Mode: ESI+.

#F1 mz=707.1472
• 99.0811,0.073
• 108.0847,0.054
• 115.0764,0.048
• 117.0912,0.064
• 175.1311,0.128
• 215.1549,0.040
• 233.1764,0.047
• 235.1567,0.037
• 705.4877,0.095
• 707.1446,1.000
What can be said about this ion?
By mass alone: 117.0912 C6H13O2+, 99.0811 C6H11O+. Observed at 9.1 min.

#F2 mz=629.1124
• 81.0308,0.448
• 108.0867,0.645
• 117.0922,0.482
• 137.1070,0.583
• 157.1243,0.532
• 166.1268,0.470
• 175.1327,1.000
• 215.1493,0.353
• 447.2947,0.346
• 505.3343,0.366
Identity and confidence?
By mass alone: 137.1070 C8H13N2+. Observed at 9.1 min.

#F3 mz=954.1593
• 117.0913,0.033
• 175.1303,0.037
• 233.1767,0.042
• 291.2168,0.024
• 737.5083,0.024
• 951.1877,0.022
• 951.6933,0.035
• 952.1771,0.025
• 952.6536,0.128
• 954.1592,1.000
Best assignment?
By mass alone: 117.0913 C6H13O2+. Observed at 9.1 min.

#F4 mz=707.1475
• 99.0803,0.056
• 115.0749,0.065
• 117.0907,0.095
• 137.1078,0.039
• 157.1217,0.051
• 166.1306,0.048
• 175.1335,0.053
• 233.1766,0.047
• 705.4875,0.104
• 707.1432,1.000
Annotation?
By mass alone: 137.1078 C8H13N2+, 99.0803 C6H11O+. Observed at 9.1 min.

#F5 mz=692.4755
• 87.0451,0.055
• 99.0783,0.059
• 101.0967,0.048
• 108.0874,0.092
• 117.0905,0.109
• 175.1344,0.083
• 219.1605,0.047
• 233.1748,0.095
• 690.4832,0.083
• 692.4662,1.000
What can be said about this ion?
By mass alone: 101.0967 C6H13O+. Observed at 9.1 min.

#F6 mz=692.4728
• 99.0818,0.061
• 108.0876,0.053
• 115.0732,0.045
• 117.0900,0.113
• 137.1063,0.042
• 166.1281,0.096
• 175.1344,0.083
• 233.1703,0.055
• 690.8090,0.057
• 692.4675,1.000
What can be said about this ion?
No annotation. Observed at 9.1 min.

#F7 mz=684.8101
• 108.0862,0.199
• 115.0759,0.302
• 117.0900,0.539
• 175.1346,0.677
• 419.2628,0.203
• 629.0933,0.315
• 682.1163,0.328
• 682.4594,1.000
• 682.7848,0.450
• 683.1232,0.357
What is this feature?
By mass alone: 115.0759 C6H11O2+. Observed at 9.1 min.

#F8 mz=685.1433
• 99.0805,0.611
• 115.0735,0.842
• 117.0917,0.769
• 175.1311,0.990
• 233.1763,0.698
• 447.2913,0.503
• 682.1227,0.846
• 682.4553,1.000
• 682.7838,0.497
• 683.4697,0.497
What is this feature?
By mass alone: 117.0917 C6H13O2+, 99.0805 C6H11O+. Observed at 9.1 min.

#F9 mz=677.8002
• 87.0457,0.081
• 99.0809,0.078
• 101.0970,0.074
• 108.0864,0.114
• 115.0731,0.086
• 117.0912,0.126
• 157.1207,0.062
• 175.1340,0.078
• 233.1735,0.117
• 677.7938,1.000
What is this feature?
By mass alone: 117.0912 C6H13O2+, 99.0809 C6H11O+. Observed at 9.1 min.

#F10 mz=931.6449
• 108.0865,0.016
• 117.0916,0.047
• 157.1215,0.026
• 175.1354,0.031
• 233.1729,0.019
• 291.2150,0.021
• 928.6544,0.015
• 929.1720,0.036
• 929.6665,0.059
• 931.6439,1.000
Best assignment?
By mass alone: 117.0916 C6H13O2+. Observed at 9.1 min.

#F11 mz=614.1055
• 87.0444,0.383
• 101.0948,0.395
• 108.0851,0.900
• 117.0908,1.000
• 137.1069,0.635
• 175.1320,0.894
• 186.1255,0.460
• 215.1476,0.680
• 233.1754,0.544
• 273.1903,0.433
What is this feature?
By mass alone: 137.1069 C8H13N2+, 117.0908 C6H13O2+, 87.0444 C4H7O2+. Observed at 9.1 min.

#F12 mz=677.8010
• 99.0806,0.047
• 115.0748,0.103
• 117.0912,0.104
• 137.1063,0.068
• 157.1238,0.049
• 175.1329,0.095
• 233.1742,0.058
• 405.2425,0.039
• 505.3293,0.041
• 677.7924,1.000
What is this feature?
By mass alone: 117.0912 C6H13O2+, 99.0806 C6H11O+. Observed at 9.1 min.

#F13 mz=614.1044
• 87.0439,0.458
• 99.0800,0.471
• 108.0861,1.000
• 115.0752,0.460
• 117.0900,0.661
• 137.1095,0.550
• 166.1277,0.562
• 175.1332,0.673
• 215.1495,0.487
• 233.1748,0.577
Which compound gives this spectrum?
By mass alone: 115.0752 C6H11O2+, 87.0439 C4H7O2+. Observed at 9.2 min.

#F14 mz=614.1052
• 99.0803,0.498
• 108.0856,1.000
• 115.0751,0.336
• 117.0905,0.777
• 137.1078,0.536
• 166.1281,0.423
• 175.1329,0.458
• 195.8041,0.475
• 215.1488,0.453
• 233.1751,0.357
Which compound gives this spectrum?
By mass alone: 137.1078 C8H13N2+, 99.0803 C6H11O+. Observed at 9.2 min.

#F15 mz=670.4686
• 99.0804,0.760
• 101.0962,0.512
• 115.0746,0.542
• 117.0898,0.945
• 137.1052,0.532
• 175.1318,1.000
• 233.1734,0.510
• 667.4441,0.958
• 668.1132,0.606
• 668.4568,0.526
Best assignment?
By mass alone: 101.0962 C6H13O+, 99.0804 C6H11O+. Observed at 9.2 min.

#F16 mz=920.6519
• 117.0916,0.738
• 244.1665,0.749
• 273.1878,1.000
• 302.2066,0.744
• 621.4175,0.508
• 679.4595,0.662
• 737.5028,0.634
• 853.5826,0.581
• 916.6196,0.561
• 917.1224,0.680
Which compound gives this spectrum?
By mass alone: 117.0916 C6H13O2+. Observed at 9.2 min.

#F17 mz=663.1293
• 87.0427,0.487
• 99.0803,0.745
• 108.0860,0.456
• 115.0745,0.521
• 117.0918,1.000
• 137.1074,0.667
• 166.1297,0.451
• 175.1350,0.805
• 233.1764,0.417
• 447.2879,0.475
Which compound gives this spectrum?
By mass alone: 137.1074 C8H13N2+, 99.0803 C6H11O+. Observed at 9.2 min.

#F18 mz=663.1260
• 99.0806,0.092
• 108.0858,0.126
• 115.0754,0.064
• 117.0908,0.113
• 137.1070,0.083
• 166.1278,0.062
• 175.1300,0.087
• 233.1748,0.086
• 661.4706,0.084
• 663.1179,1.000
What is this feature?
By mass alone: 137.1070 C8H13N2+, 115.0754 C6H11O2+, 99.0806 C6H11O+. Observed at 9.2 min.

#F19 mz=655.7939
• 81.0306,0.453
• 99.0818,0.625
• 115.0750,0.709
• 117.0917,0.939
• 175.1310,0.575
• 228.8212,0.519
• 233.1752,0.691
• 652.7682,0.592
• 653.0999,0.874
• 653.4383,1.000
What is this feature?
By mass alone: 117.0917 C6H13O2+. Observed at 9.2 min.

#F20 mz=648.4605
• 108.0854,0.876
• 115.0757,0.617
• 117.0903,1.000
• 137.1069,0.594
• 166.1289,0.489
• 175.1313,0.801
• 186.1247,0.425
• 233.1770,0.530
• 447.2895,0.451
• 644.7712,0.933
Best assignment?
By mass alone: 137.1069 C8H13N2+, 115.0757 C6H11O2+. Observed at 9.2 min.

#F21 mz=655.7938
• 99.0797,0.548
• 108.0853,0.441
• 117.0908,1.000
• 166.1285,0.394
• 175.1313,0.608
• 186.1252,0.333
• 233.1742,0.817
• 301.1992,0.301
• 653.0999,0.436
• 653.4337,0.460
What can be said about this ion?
By mass alone: 117.0908 C6H13O2+. Observed at 9.2 min.

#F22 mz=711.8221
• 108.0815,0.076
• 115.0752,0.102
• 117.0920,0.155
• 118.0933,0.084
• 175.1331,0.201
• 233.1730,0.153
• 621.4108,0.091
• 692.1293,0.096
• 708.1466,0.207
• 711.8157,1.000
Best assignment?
By mass alone: 115.0752 C6H11O2+, 108.0815 C7H10N+. Observed at 9.2 min.

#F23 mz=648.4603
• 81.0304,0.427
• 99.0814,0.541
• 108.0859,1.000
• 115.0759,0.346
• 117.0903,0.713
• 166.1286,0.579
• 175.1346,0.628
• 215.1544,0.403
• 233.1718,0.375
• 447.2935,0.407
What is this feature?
By mass alone: 115.0759 C6H11O2+. Observed at 9.2 min.

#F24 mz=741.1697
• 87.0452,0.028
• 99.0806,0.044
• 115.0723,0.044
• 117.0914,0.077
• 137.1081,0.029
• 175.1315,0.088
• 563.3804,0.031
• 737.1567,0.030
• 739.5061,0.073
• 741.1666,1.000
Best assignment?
By mass alone: 117.0914 C6H13O2+, 99.0806 C6H11O+. Observed at 9.2 min.

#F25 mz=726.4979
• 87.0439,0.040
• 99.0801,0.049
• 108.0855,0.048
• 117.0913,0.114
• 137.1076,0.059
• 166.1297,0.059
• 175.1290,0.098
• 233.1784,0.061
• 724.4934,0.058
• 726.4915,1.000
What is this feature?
By mass alone: 137.1076 C8H13N2+, 117.0913 C6H13O2+, 87.0439 C4H7O2+. Observed at 9.3 min.

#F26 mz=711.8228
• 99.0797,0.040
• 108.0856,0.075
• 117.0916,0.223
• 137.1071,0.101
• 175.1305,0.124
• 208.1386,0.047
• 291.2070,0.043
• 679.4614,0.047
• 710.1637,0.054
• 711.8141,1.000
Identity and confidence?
By mass alone: 137.1071 C8H13N2+, 117.0916 C6H13O2+. Observed at 9.3 min.

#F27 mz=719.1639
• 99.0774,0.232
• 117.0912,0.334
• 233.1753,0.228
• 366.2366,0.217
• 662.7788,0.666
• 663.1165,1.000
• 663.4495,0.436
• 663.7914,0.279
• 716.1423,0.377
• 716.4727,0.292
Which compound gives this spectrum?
Ion formula probably C36H31O16+. A better scan would help confirm this. Some main peaks are unassigned, so the spectrum may be mixed. Observed at 9.3 min.

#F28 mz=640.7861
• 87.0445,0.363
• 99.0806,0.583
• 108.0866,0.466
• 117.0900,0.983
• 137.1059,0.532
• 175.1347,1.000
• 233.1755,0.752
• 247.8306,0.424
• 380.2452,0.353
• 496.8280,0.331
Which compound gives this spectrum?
By mass alone: 99.0806 C6H11O+, 87.0445 C4H7O2+. Observed at 9.3 min.

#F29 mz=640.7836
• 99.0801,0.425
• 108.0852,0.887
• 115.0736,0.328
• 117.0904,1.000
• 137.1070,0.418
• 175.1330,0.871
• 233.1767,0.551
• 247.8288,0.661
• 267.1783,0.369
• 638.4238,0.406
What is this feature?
By mass alone: 137.1070 C8H13N2+. Observed at 9.3 min.

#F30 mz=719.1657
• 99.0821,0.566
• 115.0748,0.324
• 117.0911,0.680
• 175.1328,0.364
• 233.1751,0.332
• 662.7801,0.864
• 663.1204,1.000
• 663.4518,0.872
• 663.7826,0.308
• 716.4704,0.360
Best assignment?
By mass alone: 117.0911 C6H13O2+. Observed at 9.3 min.

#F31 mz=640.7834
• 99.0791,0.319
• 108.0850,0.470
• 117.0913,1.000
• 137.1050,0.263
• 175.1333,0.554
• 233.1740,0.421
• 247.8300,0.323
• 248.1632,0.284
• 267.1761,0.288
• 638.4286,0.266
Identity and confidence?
By mass alone: 117.0913 C6H13O2+. Observed at 9.3 min.

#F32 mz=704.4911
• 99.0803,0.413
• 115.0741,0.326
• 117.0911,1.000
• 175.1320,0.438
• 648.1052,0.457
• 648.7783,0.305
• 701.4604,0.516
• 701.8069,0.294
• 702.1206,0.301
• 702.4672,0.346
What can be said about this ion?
By mass alone: 117.0911 C6H13O2+, 99.0803 C6H11O+. Observed at 9.3 min.

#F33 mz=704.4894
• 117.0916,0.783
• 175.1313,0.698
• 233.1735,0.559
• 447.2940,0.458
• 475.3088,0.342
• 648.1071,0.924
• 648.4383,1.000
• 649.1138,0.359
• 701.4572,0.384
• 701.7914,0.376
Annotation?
By mass alone: 117.0916 C6H13O2+. Observed at 9.3 min.

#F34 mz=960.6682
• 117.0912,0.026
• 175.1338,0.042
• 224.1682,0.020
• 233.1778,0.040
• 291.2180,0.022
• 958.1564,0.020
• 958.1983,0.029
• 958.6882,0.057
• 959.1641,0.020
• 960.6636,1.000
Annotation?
By mass alone: 117.0912 C6H13O2+. Observed at 9.3 min.
